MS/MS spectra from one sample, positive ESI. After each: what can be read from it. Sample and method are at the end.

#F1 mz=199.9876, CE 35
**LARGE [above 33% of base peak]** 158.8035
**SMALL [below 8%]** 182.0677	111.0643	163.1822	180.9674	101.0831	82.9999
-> Likely inorganic or metal-containing ion. Elutes at 5.1 min.

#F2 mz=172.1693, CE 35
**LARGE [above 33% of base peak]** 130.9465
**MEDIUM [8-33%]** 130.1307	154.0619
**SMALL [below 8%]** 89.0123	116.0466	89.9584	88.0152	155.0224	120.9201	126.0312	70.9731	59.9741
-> Best ion formula, uncertain: C10H22NO+. This scan alone may not settle the call. Some main peaks are unassigned, so the spectrum may be mixed. The spectrum may be mixed. Elutes at 5.2 min.

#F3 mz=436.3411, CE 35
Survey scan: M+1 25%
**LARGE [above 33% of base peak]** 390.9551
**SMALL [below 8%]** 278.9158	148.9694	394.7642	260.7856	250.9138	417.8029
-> Best ion formula, uncertain: C26H46NO4+. This scan alone may not settle the call. Some main peaks are unassigned, so the spectrum may be mixed. Elutes at 5.6 min.

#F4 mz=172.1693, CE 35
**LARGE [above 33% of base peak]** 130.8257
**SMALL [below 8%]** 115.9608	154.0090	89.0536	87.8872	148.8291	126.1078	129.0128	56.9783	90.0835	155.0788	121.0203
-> Best ion formula, uncertain: C10H22NO+. Some main peaks are unassigned, so the spectrum may be mixed. Elutes at 5.6 min.

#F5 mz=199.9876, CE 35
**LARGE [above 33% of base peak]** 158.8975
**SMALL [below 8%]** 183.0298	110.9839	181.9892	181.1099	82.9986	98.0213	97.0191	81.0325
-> Likely inorganic or metal-containing ion. This scan alone may not settle the call. The spectrum may be mixed. Elutes at 5.6 min.

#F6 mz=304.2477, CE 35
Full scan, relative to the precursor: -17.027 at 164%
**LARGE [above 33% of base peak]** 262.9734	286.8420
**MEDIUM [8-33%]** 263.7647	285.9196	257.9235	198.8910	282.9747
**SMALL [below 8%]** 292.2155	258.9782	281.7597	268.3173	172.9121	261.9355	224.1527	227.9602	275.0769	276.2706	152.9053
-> Best ion formula, uncertain: C16H34NO4+. This ion alone may not settle the call. Some main peaks are unassigned, so the spectrum may be mixed. Elutes at 5.9 min.

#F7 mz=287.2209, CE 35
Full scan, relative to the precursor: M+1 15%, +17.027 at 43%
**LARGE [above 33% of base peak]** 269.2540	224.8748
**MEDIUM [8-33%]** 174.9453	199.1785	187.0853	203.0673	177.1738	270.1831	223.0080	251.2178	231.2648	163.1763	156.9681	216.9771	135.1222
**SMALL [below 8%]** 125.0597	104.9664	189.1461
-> Best ion formula, uncertain: C16H31O4+. This scan alone may not settle the call. Some main peaks are unassigned, so the spectrum may be mixed. Elutes at 5.9 min.

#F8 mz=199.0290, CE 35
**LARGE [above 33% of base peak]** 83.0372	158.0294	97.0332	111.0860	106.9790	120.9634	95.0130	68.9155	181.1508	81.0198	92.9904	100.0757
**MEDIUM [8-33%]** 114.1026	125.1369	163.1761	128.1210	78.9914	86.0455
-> No confident formula. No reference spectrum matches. The spectrum may be mixed. Elutes at 5.9 min.

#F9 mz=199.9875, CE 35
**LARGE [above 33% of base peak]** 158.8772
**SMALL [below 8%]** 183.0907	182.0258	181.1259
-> Likely inorganic or metal-containing ion. This scan alone may not settle the call. Elutes at 6.0 min.

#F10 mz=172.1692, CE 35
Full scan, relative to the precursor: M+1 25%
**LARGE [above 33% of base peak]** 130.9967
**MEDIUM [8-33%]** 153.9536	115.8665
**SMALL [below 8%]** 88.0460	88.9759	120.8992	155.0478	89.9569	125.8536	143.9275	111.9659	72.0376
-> Best ion formula, uncertain: C10H22NO+. Some main peaks are unassigned, so the spectrum may be mixed. Elutes at 6.0 min.

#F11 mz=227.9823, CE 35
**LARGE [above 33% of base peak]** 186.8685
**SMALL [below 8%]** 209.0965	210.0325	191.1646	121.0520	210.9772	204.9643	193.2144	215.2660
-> Likely inorganic or metal-containing ion. This scan alone may not settle the call. Elutes at 6.1 min.

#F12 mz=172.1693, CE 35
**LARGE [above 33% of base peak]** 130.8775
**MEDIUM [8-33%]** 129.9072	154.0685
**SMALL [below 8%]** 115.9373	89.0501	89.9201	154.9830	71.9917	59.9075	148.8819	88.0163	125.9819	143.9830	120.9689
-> Best ion formula, uncertain: C10H22NO+. Some main peaks are unassigned, so the spectrum may be mixed. The spectrum may be mixed. Elutes at 6.4 min.

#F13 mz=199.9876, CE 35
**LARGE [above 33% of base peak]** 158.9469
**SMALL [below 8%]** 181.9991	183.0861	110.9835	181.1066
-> Likely inorganic or metal-containing ion. Elutes at 6.4 min.

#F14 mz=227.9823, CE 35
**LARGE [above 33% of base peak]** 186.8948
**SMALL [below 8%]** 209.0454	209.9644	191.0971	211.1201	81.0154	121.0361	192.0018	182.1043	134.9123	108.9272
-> Likely inorganic or metal-containing ion. This scan alone may not settle the call. Elutes at 6.6 min.

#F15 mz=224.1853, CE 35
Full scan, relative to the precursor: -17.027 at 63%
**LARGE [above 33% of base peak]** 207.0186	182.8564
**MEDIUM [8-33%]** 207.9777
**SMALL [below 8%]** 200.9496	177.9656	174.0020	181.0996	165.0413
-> Best ion formula, uncertain: C10H26NO4+. This ion alone may not settle the call. Some main peaks are unassigned, so the spectrum may be mixed. Elutes at 6.6 min.

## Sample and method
Instrument: LTQ-FT (Thermo Fisher Scientific)
This injection: blank injection
Dataset: LC-MS analysis of parsley
Repository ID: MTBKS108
